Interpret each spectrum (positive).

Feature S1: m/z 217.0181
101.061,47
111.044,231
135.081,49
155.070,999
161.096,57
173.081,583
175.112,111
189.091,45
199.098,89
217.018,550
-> By mass alone: 111.044 C6H7O2+. Formula: undetermined. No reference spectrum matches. Elutes at 18.4 min.

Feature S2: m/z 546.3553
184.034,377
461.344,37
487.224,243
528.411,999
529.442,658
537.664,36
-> The ion is C28H53NO7P+. A better scan would help confirm this. Much of the strong signal is not assigned to this ion. Elutes at 18.5 min.

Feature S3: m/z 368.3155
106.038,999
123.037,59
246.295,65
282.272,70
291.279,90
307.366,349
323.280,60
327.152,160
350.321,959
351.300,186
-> The ion is C22H42NO3+. A better scan would help confirm this. Much of the strong signal is not assigned to this ion. Elutes at 18.7 min.

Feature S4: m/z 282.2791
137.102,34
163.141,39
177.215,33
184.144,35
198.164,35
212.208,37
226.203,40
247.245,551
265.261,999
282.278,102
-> Best ion formula, uncertain: C18H36NO+. Much of the strong signal is not assigned to this ion. Elutes at 18.8 min.

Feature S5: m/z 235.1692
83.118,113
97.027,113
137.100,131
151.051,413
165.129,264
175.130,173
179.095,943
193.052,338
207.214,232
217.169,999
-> The ion is C15H23O2+. A better scan would help confirm this. Much of the strong signal is not assigned to this ion. Elutes at 18.8 min.

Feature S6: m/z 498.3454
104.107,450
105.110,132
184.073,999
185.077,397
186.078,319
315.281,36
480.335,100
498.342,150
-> Best ion formula, uncertain: C24H51NO7P+. Likely class: Glycerophospholipids. The selected precursor is its M+2 isotope peak. Elutes at 18.8 min.

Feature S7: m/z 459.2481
128.954,9
146.982,284 <C2H5NaO4P+>
201.198,10
313.274,241 <C19H37O3+ (loss of C2H4NaO4P)>
314.275,11
403.202,23
415.220,30
459.248,999 <precursor>
-> Tentatively C=COP(=O)(O)OCC(O)COC(=O)CCCCCCCCCCCCCCC or a related isomer (C21H41O7P, [M+Na]+). Likely class: Glycerophospholipids. Elutes at 18.8 min.
Chance of each structure for C21H41O7P [M+Na]+: C=COP(=O)(O)OCC(O)COC(=O)CCCCCCCCCCCCCCC (25%); CCCCCCCCCCCCCCCC(=O)OCC(O)COP1(=O)OCCO1 (in silico) (10%); other (65%)

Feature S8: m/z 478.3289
419.315,999
420.324,283 <C22H47NO4P+ (loss of C2H2O2)>
460.305,43
-> Best ion formula, uncertain: C24H49NO6P+. Elutes at 18.9 min.

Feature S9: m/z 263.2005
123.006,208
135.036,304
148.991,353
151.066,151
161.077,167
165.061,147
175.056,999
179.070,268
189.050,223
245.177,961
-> The ion is C17H27O2+. A better scan would help confirm this. Much of the strong signal is not assigned to this ion. Elutes at 19.0 min.

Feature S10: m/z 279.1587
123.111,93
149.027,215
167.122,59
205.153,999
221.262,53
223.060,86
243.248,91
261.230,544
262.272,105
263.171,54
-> Best ion formula, uncertain: C16H23O4+. Much of the strong signal is not assigned to this ion. Elutes at 19.1 min.

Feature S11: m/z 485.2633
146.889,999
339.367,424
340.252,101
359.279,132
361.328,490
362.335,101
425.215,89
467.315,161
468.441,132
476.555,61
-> The ion is C23H43NaO7P+. A better scan would help confirm this. Much of the strong signal is not assigned to this ion. Elutes at 19.1 min.

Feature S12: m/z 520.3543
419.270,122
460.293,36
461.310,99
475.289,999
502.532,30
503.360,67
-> Best ion formula, uncertain: C30H51NO4P+. A better scan would help confirm this. Elutes at 19.3 min.

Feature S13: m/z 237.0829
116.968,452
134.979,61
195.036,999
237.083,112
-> Reads as calcium adduct ion (CaC8H21O3S+). Elutes at 19.3 min.

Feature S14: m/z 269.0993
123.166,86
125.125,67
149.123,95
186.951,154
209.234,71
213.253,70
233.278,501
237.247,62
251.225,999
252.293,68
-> Best ion formula, uncertain: C17H17OS+. A better scan would help confirm this. Much of the strong signal is not assigned to this ion. Elutes at 19.5 min.

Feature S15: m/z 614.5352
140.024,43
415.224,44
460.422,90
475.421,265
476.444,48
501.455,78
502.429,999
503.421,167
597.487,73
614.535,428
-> Best ion formula, uncertain: C36H72NO6+. A better scan would help confirm this. Much of the strong signal is not assigned to this ion. Elutes at 19.5 min.

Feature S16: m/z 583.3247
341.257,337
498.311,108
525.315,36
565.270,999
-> Best ion formula, uncertain: C32H48NaO8+. A better scan would help confirm this. Much of the strong signal is not assigned to this ion. Elutes at 19.7 min.

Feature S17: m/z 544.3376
104.107,356 <C5H14NO+>
146.982,230 <C2H5NaO4P+>
339.289,133 <C21H39O3+>
485.264,999 <C23H43NaO7P+ (loss of C3H9N)>
544.337,89 <precursor>
-> Likely formula C26H52NO7P ([M+Na]+, ion C26H52NNaO7P+). Likely class: Glycerophospholipids. A better scan would help confirm this. Elutes at 19.7 min.

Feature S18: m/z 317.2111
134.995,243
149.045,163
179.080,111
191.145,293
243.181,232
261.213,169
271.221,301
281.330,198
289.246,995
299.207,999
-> Best ion formula, uncertain: C20H29O3+. Elutes at 19.7 min.

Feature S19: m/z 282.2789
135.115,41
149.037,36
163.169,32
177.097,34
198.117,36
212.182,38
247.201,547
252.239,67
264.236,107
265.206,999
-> Best ion formula, uncertain: C18H36NO+. Much of the strong signal is not assigned to this ion. Elutes at 19.8 min.

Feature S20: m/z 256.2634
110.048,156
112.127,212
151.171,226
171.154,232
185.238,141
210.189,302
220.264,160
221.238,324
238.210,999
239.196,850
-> Best ion formula, uncertain: C16H34NO+. A better scan would help confirm this. Elutes at 19.8 min.

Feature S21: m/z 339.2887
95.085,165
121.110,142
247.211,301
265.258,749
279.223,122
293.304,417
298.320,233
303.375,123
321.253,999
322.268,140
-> The ion is C21H39O3+. A better scan would help confirm this. Much of the strong signal is not assigned to this ion. Elutes at 19.9 min.

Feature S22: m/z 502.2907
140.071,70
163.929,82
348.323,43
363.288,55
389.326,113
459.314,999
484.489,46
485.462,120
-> The ion is C23H46NNaO7P+. A better scan would help confirm this. Elutes at 19.9 min.

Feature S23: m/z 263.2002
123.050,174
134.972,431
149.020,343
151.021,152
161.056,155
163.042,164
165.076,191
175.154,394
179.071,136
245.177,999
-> The ion is C17H27O2+. A better scan would help confirm this. Much of the strong signal is not assigned to this ion. Elutes at 20.0 min.

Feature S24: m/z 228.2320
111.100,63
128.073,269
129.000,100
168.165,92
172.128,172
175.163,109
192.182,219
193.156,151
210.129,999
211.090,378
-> Best ion formula, uncertain: C14H30NO+. Much of the strong signal is not assigned to this ion. Elutes at 20.0 min.

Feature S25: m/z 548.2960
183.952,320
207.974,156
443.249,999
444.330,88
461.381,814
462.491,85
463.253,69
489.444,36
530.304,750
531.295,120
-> The ion is C24H48NNaO9P+. A better scan would help confirm this. Elutes at 20.0 min.

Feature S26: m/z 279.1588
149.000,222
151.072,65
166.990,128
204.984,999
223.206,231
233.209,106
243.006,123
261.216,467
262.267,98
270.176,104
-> The ion is C16H23O4+. A better scan would help confirm this. Much of the strong signal is not assigned to this ion. Elutes at 20.1 min.

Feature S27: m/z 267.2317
95.085,230 <C7H11+ (loss of C10H20O2)>
123.117,219 <C9H15+ (loss of C8H16O2)>
137.133,498 <C10H17+ (loss of C7H14O2)>
151.148,223 <C11H19+ (loss of C6H12O2)>
165.127,199 <C11H17O+ (loss of C6H14O)>
179.143,215 <C12H19O+ (loss of C5H12O)>
183.138,828 <C11H19O2+ (loss of C6H12)>
224.979,874
249.222,669 <C17H29O+ (loss of H2O)>
267.231,999 <precursor>
-> Likely formula C17H30O2 ([M+H]+, ion C17H31O2+). Elutes at 20.2 min.
Chance of each structure for C17H30O2 [M+H]+: 4-dodecyl-2-methyl-2H-furan-5-one, CCCCCCCCCCCCC1=CC(C)OC1=O (22%); Capensifuranone, CCCC(C)CC(C)CC(C)C1OC(=O)C(C)=C1C (7%); 2-heptyl-4-hexyl-2H-furan-5-one, CCCCCCCC1C=C(CCCCCC)C(=O)O1 (6%); other (65%)

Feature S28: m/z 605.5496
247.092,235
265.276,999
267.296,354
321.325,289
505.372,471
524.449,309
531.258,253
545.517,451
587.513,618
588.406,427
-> The ion is C39H73O4+. A better scan would help confirm this. Elutes at 20.3 min.

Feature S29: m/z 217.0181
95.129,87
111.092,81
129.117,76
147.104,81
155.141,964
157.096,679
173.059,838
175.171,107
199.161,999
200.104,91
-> Formula: undetermined. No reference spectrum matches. Elutes at 20.3 min.

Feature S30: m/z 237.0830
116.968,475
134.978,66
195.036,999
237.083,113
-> Reads as calcium adduct ion (CaC8H21O3S+). Elutes at 20.4 min.

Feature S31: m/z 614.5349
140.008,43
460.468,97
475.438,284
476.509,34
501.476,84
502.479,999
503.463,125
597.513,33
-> Reads as inorganic or metal-containing ion. A better scan would help confirm this. Elutes at 20.5 min.

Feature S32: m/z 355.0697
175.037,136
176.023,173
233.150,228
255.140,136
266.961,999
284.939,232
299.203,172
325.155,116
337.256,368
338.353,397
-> Reads as inorganic or metal-containing ion. A better scan would help confirm this. Elutes at 20.6 min.

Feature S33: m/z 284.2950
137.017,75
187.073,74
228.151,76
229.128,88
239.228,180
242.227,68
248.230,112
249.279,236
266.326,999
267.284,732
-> Best ion formula, uncertain: C18H38NO+. Much of the strong signal is not assigned to this ion. Elutes at 20.7 min.

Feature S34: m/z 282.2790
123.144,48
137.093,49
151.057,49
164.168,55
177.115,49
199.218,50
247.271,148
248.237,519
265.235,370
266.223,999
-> Best ion formula, uncertain: C18H36NO+. Much of the strong signal is not assigned to this ion. Elutes at 20.9 min.

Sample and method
Species: Homo sapiens
Instrument: LTQ Orbitrap Velos
Method: lipidomics, positive mode
Treatment: MERS-CoV expressing RFP infection
Material: Calu-3 2B4 cells
Time: 0 hours
Title: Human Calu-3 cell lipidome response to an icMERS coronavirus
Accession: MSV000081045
